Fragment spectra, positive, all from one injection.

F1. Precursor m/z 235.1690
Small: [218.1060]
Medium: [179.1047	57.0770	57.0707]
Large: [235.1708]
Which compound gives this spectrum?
Likely formula C15H22O2 ([M+H]+, ion C15H23O2+). It comes off at 318 s.

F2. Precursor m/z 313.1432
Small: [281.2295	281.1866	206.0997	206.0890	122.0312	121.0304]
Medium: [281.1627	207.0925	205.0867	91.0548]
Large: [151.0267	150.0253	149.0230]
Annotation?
[M+H]+ of C19H20O4; probably Benzyl butyl phthalate, CCCCOC(=O)c1ccccc1C(=O)OCc1ccccc1 or a near isomer. Some main peaks are unassigned, so the spectrum may be mixed. It comes off at 321 s.

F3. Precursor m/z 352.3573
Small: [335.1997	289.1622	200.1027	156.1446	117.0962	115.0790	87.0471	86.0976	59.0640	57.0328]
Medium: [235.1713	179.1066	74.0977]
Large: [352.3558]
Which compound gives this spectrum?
Ion formula probably C23H46NO+. This scan alone may not settle the call. It comes off at 319 s.

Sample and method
Organism or sample type: Mus musculus
This injection: material: retinal tissue; genotype: Abca1/Abcg1 double knockout, rod specific; time: 1 year old
Project: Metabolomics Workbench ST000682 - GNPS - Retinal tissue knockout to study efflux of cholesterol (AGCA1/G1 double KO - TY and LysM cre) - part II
